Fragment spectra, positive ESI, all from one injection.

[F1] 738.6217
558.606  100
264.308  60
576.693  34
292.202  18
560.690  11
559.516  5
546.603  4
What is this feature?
The ion is C44H84NO7+. A better scan would help confirm this. Observed at 58.1 min.

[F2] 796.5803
796.588  100 "C45H83NO8P+ (precursor)"
655.602  88 "C44H79O3+"
What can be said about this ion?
The ion is C45H83NO8P+. Class: Glycerophospholipids. A better scan would help confirm this. Observed at 57.7 min.

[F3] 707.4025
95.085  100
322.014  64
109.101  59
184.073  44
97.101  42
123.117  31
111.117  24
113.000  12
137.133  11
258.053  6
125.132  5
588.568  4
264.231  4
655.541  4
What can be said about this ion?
Low-mass fragments fit 137.133 C10H17+, 123.117 C9H15+, 111.117 C8H15+, 109.101 C8H13+, 97.101 C7H13+, 95.085 C7H11+. Observed at 57.8 min.

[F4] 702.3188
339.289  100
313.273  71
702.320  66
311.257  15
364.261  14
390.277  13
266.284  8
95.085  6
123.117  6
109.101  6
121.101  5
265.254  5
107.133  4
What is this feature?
Low-mass fragments fit 123.117 C9H15+, 109.101 C8H13+, 95.085 C7H11+. Tentative formulas, best first: C47H44NO5+, score 0.21; C31H54NNaO13P+, score 0.20. Observed at 58.8 min.

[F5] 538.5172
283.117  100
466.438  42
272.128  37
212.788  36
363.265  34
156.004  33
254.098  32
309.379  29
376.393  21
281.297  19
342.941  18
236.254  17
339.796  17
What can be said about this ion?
Tentative composition C34H68NO3+. Observed at 58.5 min.

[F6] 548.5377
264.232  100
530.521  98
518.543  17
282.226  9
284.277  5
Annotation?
Tentative composition C36H70NO2+. A better scan would help confirm this. Observed at 58.2 min.

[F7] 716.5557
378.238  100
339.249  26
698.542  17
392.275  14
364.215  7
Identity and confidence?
The ion is C40H79NO7P+. A better scan would help confirm this. Observed at 58.5 min.

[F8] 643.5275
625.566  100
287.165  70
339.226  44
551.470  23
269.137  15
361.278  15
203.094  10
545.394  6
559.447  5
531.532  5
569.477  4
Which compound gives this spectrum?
The ion is C41H71O5+. A better scan would help confirm this. Some main peaks are unassigned, so the spectrum may be mixed. Observed at 58.8 min.

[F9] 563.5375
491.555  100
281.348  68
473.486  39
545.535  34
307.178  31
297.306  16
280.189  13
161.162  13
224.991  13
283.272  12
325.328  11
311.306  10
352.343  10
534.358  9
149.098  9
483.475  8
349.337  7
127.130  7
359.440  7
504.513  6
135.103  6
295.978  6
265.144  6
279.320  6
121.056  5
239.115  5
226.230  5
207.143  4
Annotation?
Tentative composition C37H71O3+. Observed at 58.7 min.

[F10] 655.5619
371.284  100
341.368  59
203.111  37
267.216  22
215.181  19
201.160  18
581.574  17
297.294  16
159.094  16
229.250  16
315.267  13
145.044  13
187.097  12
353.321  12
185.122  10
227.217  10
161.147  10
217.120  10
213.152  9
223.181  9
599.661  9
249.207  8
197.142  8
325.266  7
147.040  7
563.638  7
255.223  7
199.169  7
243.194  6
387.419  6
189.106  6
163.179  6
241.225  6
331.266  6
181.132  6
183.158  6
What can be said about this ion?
The ion is C43H75O4+. A better scan would help confirm this. Some main peaks are unassigned, so the spectrum may be mixed. Observed at 57.8 min.

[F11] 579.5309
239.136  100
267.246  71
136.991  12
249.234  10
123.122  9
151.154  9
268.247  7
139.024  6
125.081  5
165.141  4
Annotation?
The ion is C37H71O4+. A better scan would help confirm this. Observed at 57.7 min.

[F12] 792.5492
184.073  100 "C5H15NO4P+"
265.271  36
264.269  33 "C18H34N+"
262.252  32 "C18H32N+"
263.256  28
266.274  9
250.252  4 "C17H32N+"
95.085  4 "C7H11+"
Best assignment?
Tentative composition C45H79NO8P+. Observed at 58.6 min.

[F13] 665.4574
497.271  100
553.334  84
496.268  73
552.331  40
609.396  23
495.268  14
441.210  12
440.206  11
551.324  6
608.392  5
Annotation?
Tentative composition C42H64O4P+. The selected precursor is its M+2 isotope peak. Observed at 58.2 min.

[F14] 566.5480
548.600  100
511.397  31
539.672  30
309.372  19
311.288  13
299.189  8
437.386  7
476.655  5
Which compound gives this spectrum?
The ion is C36H72NO3+. A better scan would help confirm this. Some main peaks are unassigned, so the spectrum may be mixed. Observed at 58.2 min.

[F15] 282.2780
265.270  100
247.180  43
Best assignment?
Tentative composition C18H36NO+. Some main peaks are unassigned, so the spectrum may be mixed. Observed at 58.0 min.

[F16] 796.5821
616.583  100 "C44H74N+"
634.688  62
615.587  38
737.656  21
633.596  17
614.624  13 "C42H80NO+"
618.580  11 "C40H76NO3+"
655.681  11
632.778  10
265.273  7
604.763  6
617.729  6
778.765  4
Identity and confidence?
Tentative composition C45H83NO8P+. Observed at 58.7 min.

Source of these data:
Organism or sample type: Mus musculus
Acquired on: LTQ Orbitrap Velos
Material: brain cortex
Method: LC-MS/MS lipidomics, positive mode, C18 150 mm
Extract: MPLEx chloroform/methanol, lipid phase
Time: 1 days
Treatment: wild-type West Nile virus
Strain: C57BL/6J
Dataset: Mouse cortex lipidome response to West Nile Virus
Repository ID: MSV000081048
